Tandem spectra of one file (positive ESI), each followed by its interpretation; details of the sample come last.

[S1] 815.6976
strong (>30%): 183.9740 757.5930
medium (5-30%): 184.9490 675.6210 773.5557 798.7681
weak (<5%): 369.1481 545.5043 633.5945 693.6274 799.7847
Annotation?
Best ion formula, uncertain: C47H96N2O6P+. Eluted at 77.7 min.

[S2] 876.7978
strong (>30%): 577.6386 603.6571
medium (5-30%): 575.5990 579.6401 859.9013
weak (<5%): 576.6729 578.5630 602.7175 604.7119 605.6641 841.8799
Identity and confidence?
The ion is C55H106NO6+. A better scan would help confirm this. Eluted at 78.0 min.

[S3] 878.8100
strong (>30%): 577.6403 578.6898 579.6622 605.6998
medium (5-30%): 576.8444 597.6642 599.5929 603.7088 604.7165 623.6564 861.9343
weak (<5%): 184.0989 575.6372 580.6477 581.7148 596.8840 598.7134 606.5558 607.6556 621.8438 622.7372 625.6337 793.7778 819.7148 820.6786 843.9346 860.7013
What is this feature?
The ion is C55H108NO6+. A better scan would help confirm this. Eluted at 78.3 min.

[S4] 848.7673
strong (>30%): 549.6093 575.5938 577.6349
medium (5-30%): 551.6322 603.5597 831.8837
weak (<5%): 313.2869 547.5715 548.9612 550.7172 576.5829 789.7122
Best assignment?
Best ion formula, uncertain: C53H102NO6+. Eluted at 78.4 min.

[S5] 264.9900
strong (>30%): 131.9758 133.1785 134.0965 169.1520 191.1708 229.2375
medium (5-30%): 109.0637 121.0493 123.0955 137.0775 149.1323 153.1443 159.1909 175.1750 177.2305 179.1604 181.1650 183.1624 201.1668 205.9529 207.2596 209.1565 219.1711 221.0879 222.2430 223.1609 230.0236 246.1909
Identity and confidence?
Reads as inorganic or metal-containing ion. A better scan would help confirm this. Eluted at 78.5 min.

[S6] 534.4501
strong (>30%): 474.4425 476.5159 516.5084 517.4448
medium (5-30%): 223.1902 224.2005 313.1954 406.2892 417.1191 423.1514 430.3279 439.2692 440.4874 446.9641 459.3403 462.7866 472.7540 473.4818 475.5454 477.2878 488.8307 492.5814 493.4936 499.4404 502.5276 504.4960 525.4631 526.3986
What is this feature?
Best ion formula, uncertain: C33H60NO4+. Much of the strong signal is not assigned to this ion. Eluted at 78.8 min.

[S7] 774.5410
strong (>30%): 184.0730 [C5H15NO4P+]
medium (5-30%): 120.9659 164.0081 185.0769 307.2990 [C21H39O+] 463.2222 [C25H36O6P+] 633.5201 731.4976 [C43H72O7P+ (loss of C2H5N)]
weak (<5%): 93.0696 95.0852 121.1008 124.9997 145.9974 176.9923 385.2739 445.2668 611.5391 651.5322 774.5382 [precursor]
What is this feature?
Best ion formula, uncertain: C45H77NO7P+. A better scan would help confirm this. Eluted at 78.9 min.

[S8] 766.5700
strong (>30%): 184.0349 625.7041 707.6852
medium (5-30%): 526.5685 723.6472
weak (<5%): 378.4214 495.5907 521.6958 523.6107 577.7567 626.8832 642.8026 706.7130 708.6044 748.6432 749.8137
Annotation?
Best ion formula, uncertain: C44H81NO7P+. Much of the strong signal is not assigned to this ion. Eluted at 79.1 min.

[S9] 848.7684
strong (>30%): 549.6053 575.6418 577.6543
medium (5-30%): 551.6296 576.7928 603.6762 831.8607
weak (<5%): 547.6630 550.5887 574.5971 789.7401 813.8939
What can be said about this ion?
Best ion formula, uncertain: C53H102NO6+. Eluted at 79.4 min.

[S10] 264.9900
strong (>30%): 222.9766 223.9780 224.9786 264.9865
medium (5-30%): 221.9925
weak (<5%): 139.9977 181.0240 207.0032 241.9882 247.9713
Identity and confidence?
Reads as inorganic or metal-containing ion. Eluted at 79.4 min.

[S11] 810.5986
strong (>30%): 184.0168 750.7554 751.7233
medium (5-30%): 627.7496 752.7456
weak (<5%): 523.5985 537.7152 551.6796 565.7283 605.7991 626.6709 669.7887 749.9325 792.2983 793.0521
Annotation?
Best ion formula, uncertain: C46H85NO8P+. A better scan would help confirm this. Much of the strong signal is not assigned to this ion. Eluted at 80.2 min.

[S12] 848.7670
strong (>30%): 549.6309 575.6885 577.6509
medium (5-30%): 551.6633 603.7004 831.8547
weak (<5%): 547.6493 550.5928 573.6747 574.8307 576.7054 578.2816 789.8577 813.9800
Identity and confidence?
Best ion formula, uncertain: C53H102NO6+. Eluted at 80.5 min.

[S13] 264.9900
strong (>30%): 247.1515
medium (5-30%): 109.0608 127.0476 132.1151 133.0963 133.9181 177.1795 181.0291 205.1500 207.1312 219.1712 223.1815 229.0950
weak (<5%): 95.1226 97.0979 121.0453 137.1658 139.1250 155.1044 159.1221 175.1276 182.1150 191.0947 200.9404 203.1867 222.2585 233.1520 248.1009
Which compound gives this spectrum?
Reads as inorganic or metal-containing ion. A better scan would help confirm this. Eluted at 80.5 min.

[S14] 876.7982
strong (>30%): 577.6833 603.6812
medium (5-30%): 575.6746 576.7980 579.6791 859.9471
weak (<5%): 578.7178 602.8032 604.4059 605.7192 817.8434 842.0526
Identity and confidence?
The ion is C55H106NO6+. A better scan would help confirm this. Eluted at 81.0 min.

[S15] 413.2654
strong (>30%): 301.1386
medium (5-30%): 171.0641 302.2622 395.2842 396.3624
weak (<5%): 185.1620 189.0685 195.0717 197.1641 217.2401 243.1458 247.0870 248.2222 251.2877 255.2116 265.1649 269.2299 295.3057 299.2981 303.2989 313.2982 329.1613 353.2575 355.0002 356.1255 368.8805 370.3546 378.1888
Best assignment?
Best ion formula, uncertain: C24H38NaO4+. Eluted at 81.4 min.

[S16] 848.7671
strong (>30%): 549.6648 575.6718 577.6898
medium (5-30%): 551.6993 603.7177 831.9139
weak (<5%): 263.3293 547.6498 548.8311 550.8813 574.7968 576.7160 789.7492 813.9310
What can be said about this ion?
Best ion formula, uncertain: C53H102NO6+. Eluted at 81.5 min.

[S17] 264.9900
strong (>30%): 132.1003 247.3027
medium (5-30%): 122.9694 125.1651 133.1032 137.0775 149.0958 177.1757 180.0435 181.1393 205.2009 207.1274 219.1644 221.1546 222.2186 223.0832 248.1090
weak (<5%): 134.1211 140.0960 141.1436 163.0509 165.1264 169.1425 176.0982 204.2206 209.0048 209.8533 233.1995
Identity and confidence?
Reads as inorganic or metal-containing ion. A better scan would help confirm this. Eluted at 81.5 min.

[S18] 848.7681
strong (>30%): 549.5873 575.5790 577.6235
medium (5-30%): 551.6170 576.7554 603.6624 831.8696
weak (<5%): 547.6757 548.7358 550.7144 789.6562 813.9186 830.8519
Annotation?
The ion is C53H102NO6+. A better scan would help confirm this. Eluted at 82.5 min.

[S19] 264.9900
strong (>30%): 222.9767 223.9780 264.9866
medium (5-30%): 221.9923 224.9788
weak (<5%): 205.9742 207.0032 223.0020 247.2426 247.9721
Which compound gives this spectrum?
Reads as inorganic or metal-containing ion. Eluted at 82.5 min.

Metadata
Species: Papio anubis
Acquired on: LTQ Orbitrap Velos (Thermo Scientific)
Study design: Study of how moderate maternal nutrient restriction causing intrauterine growth restriction affects fetal baboon cardiac tissue. Lipidomics of fetal heart tissue was done, with fetuses from control-fed or 70% diet-restricted mothers.
Material: fetal cardiac tissue
Data set: MetaboLights MTBLS426 - GNPS Sexual dimorphism in the fetal cardiac response to maternal nutrient restriction.
Repository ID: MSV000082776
